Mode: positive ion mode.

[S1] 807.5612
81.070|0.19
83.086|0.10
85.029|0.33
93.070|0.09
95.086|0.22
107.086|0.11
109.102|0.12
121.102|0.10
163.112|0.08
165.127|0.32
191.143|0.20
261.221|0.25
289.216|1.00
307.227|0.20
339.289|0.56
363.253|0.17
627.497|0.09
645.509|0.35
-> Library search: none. Formula: undetermined. Precursor loses C6H10O5 to 645.509. Small ions: 165.127 C11H17O+, 109.102 C8H13+, 95.086 C7H11+, 85.029 C4H5O2+, 81.070 C6H9+. tR 11.8 min.

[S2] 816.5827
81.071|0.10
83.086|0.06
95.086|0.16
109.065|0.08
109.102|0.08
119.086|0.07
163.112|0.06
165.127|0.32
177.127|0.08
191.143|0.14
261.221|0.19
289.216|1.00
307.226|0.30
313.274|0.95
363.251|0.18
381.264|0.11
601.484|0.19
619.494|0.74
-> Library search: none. Formula: undetermined. Small ions: 165.127 C11H17O+, 109.102 C8H13+, 109.065 C7H9O+, 95.086 C7H11+, 81.071 C6H9+. tR 11.8 min.

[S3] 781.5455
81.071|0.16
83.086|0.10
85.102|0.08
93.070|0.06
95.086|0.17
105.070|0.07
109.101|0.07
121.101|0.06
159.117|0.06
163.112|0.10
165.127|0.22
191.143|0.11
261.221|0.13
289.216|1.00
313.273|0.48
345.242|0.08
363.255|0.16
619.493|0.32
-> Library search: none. Formula: undetermined. Precursor loses C6H10O5 to 619.493. Small ions: 163.112 C11H15O+, 105.070 C8H9+, 95.086 C7H11+, 85.102 C6H13+, 83.086 C6H11+. tR 12.0 min.

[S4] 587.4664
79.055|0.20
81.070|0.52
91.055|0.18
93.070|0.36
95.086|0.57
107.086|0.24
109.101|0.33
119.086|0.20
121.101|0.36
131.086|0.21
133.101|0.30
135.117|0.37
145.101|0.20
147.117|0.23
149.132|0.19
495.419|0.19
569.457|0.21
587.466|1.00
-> Best ion formula, uncertain: C37H63O5+. Likely class: Glycerolipids. tR 12.1 min.

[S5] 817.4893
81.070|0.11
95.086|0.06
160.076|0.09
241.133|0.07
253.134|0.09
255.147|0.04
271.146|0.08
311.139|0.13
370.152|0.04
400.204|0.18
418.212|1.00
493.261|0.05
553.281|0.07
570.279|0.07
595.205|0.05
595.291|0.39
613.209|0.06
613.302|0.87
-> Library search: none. Formula: undetermined. Small ions: 95.086 C7H11+, 81.070 C6H9+. tR 12.2 min.

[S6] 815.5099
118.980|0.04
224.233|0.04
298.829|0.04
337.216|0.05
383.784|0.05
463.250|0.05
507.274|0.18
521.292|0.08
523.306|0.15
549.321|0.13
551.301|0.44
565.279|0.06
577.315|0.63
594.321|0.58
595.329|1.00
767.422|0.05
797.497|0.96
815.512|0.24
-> C51H67N4O5+; most likely C51H66N4O5 as [M+H]+. No structure assigned. Likely class: Tetrapyrroles and derivatives. tR 12.3 min.

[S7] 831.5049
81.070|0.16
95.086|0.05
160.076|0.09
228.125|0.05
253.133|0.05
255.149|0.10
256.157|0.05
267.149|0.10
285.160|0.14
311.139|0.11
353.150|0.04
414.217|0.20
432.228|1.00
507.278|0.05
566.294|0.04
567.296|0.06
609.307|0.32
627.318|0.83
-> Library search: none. Formula: undetermined. Small ions: 95.086 C7H11+, 81.070 C6H9+. tR 12.4 min.

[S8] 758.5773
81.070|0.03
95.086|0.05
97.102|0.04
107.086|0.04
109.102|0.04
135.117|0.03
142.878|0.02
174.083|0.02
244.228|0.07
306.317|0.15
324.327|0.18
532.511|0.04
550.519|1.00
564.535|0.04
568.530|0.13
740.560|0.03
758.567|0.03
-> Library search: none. Formula candidates: C42H80NO10+ (83% of fragment height). If right, neutral C42H79NO10, [M+H]+. Small ions: 95.086 C7H11+. tR 12.6 min.

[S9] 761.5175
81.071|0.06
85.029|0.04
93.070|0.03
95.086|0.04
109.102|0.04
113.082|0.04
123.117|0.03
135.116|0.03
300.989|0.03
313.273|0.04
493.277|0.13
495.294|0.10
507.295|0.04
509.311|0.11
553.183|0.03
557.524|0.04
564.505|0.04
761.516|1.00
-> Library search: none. Formula: undetermined. Small ions: 135.116 C10H15+, 113.082 C4H9N4+, 95.086 C7H11+, 85.029 C4H5O2+, 81.071 C6H9+. tR 12.9 min.

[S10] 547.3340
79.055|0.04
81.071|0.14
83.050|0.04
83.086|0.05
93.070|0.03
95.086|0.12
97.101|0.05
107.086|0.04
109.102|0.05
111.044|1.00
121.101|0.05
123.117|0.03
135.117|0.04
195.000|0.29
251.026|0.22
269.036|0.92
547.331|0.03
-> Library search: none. Formula: undetermined. Small ions: 121.101 C9H13+, 111.044 C6H7O2+, 95.086 C7H11+, 83.086 C6H11+, 81.071 C6H9+. tR 12.9 min.

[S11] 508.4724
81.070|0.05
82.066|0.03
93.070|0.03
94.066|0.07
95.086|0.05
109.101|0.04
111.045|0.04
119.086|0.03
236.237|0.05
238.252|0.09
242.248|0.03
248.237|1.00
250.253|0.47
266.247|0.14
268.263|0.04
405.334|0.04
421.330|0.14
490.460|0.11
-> Likely the lipid Cer 32:2;O2 (C32H61NO3, [M+H]+). tR 13.1 min.

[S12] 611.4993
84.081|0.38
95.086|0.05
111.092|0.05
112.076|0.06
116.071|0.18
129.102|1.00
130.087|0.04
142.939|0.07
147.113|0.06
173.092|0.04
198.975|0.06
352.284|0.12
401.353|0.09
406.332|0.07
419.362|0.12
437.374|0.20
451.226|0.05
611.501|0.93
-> Best ion formula, uncertain: C35H67N2O6+. tR 13.1 min.

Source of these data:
Source given for the study: environmental samples
Mass spectrometer: Q Exactive
Preparation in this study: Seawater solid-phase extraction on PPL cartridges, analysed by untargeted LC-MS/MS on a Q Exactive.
Material: coastal sea water DOM
Extract: PPL solid-phase extraction
Data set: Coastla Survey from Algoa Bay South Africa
